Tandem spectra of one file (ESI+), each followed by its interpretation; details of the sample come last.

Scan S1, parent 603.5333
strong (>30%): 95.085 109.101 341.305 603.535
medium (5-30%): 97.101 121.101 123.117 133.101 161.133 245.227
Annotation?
C39H71O4+; most likely C39H72O5 as [M+H-H2O]+. No structure assigned. (p = 0.83). Retention 1087 s.
Peak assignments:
  95.085 C7H11+
  97.101 C7H13+
  109.101 C8H13+
  121.101 C9H13+
  123.117 C9H15+
  133.101 C10H13+
  161.133 C12H17+
  245.227 C18H29+
  341.305 C21H41O3+
  603.535 precursor

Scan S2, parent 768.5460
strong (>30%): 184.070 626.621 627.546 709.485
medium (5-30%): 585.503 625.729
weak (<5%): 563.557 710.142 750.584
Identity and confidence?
Ion formula probably C43H77NO8P+. What was isolated is the M+2 isotope of that ion. Retention 1212 s.

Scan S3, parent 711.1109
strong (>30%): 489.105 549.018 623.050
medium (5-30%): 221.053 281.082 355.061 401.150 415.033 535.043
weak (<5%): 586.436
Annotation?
Reads as siloxane background ion. This scan alone may not settle the call. (p = 0.93). Retention 1216 s.

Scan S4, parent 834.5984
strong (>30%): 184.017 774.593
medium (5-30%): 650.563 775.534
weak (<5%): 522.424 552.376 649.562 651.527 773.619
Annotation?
Ion formula probably C48H85NO8P+. This scan alone may not settle the call. Retention 1200 s.

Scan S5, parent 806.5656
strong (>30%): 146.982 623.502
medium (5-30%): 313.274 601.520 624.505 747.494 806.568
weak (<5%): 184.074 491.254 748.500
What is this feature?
Ion formula probably C44H82NNaO8P+. (p = 0.74). Retention 1219 s.
Peak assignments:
  146.982 C2H5NaO4P+
  313.274 C19H37O3+
  491.254 C25H41NaO6P+
  601.520 C39H69O4+
  747.494 C41H73NaO8P+ (C3H9N lost)
  806.568 precursor

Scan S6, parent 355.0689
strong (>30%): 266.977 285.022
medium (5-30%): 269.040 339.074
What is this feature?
Reads as siloxane background ion. This scan alone may not settle the call. (p = 0.93). Retention 1241 s.

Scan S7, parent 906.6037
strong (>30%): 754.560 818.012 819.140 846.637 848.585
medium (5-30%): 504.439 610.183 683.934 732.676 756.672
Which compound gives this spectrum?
Ion formula probably C47H89NO13P+. This scan alone may not settle the call. Retention 1126 s.

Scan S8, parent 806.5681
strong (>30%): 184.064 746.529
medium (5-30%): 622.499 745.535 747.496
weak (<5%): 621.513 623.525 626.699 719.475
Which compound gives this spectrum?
Ion formula probably C46H81NO8P+. This scan alone may not settle the call. Retention 1102 s.

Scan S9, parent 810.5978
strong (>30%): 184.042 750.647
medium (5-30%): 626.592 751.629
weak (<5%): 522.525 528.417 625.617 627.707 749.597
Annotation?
Ion formula probably C46H85NO8P+. Much of the strong signal is not assigned to this ion. Retention 1243 s.

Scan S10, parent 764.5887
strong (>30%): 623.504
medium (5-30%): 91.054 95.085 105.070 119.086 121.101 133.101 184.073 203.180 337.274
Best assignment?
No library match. Formula: undetermined. By mass alone: 133.101 C10H13+, 121.101 C9H13+, 119.086 C9H11+, 105.070 C8H9+, 95.085 C7H11+, 91.054 C7H7+. Retention 1109 s.

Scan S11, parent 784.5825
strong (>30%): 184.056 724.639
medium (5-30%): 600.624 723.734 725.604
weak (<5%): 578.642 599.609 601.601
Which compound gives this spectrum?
Composition C44H83NO8P+; not identified further. This scan alone may not settle the call. Much of the strong signal is not assigned to this ion. Retention 1237 s.

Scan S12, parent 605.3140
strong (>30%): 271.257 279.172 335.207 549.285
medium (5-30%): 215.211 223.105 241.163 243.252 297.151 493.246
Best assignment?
Composition C33H51O6P2+; not identified further. This scan alone may not settle the call. Retention 1229 s.

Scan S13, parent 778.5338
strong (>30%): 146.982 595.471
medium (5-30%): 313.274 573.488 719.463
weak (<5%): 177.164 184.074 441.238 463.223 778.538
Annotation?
Ion formula probably C42H78NNaO8P+. (p = 0.51). Retention 1107 s.
Peak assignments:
  146.982 C2H5NaO4P+
  313.274 C19H37O3+
  463.223 C23H37NaO6P+
  573.488 C37H65O4+
  719.463 C39H69NaO8P+ (C3H9N lost)
  778.538 precursor

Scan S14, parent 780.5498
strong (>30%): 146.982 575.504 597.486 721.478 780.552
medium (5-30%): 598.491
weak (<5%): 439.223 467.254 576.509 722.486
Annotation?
C42H80NNaO8P+; most likely C42H80NO8P as [M+Na]+. No structure assigned. (p = 0.82). Retention 1152 s.
Peak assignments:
  146.982 C2H5NaO4P+
  575.504 C37H67O4+
  721.478 C39H71NaO8P+ (C3H9N lost)
  780.552 precursor

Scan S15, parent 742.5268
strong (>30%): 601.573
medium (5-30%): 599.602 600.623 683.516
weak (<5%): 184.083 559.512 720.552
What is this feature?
Composition C41H75NO8P+; not identified further. What was isolated is the M+2 isotope of that ion. Retention 1165 s.

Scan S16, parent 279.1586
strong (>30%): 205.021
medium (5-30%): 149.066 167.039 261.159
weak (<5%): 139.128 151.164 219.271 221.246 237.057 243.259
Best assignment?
Composition C16H23O4+; not identified further. This scan alone may not settle the call. Much of the strong signal is not assigned to this ion. Retention 1208 s.

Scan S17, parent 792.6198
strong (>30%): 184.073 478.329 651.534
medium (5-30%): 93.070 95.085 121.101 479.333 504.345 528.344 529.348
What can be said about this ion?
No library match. Formula: undetermined. By mass alone: 121.101 C9H13+, 95.085 C7H11+, 93.070 C7H9+. Retention 1231 s.

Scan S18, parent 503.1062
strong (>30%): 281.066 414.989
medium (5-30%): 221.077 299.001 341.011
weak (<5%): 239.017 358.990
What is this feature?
Reads as siloxane background ion. This scan alone may not settle the call. (p = 0.93). Retention 1137 s.

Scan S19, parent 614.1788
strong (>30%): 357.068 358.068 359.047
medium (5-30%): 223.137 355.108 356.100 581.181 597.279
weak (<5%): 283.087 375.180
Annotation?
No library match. Candidate ion formulas, none certain: C29H32N3O10S+, score 0.10. Retention 1252 s.

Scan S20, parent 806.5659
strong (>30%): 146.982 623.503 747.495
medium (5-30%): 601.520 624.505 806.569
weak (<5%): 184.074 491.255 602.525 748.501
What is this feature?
Ion formula probably C44H82NNaO8P+. (p = 0.74). Retention 1194 s.
Peak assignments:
  146.982 C2H5NaO4P+
  601.520 C39H69O4+
  747.495 C41H73NaO8P+ (C3H9N lost)
  806.569 precursor

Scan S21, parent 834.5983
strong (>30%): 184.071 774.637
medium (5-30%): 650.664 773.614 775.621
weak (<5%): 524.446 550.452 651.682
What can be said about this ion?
Ion formula probably C48H85NO8P+. This scan alone may not settle the call. Retention 1229 s.

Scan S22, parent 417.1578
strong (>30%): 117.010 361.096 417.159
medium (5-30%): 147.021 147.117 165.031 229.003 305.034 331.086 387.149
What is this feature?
[M+H]+ of C19H30O6P2; best candidate, uncertain: CC(C)(C)c1ccc(OP2OCC3(COP(O)OC3)CO2)c(C(C)(C)C)c1. (p = 0.57). Retention 1235 s.
Candidates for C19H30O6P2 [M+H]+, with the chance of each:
  CC(C)(C)c1ccc(OP2OCC3(COP(O)OC3)CO2)c(C(C)(C)C)c1 (57%)
  CC(C)(C)c1cccc(C(C)(C)C)c1OP1OCC2(COP(O)OC2)CO1 (in silico) (3%)
  something else (40%)
Peak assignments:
  147.021 C5H8O3P+
  147.117 C11H15+
  229.003 C5H11O6P2+
  305.034 C11H15O6P2+
  331.086 C14H21O5P2+ (C5H10O lost)
  361.096 C15H23O6P2+ (C4H8 lost)
  387.149 C18H29O5P2+ (CH2O lost)
  417.159 precursor

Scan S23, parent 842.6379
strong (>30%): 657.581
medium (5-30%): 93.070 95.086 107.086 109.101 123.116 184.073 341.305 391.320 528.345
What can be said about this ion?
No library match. Formula: undetermined. By mass alone: 123.116 C9H15+, 109.101 C8H13+, 107.086 C8H11+, 95.086 C7H11+, 93.070 C7H9+. Retention 1221 s.

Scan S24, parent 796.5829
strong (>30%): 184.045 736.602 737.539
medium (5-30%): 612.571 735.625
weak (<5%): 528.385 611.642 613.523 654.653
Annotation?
Ion formula probably C45H83NO8P+. Retention 1194 s.

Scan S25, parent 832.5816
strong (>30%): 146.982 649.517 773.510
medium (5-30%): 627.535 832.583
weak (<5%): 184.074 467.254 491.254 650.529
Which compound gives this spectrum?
Tentatively the lipid PC 38:4 (C46H84NO8P, [M+Na]+). (p = 0.50). Retention 1206 s.
Peak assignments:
  146.982 C2H5NaO4P+
  627.535 C41H71O4+
  773.510 C43H75NaO8P+ (C3H9N lost)
  832.583 precursor

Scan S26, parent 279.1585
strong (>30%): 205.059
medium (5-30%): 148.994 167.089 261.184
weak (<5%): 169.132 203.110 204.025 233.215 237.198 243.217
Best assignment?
Composition C16H23O4+; not identified further. This scan alone may not settle the call. Much of the strong signal is not assigned to this ion. Retention 1102 s.

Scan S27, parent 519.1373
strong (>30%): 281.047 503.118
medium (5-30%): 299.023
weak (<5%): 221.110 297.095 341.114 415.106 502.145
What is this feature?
Reads as siloxane background ion. This scan alone may not settle the call. (p = 0.93). Retention 1137 s.

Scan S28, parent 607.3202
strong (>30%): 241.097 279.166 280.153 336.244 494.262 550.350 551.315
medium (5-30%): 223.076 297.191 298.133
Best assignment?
Ion formula probably C33H51O6P2+. What was isolated is the M+2 isotope of that ion. Retention 1235 s.

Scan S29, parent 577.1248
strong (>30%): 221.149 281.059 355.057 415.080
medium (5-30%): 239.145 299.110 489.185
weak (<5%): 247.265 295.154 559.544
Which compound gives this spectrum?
Reads as siloxane background ion. This scan alone may not settle the call. (p = 0.93). Retention 1242 s.

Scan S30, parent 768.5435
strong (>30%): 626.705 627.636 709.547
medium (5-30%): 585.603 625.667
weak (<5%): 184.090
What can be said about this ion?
Composition C43H77NO8P+; not identified further. What was isolated is the M+2 isotope of that ion. Retention 1174 s.

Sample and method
Organism or sample type: Homo sapiens
Mass spectrometer: LTQ Orbitrap Velos
Treatment: mock infection (no virus)
Time: 48 h
Material: hepatocarcinoma cell line cells
Method: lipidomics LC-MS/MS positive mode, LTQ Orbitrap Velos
Extract: chloroform/methanol lipid phase (MPLEx)
Data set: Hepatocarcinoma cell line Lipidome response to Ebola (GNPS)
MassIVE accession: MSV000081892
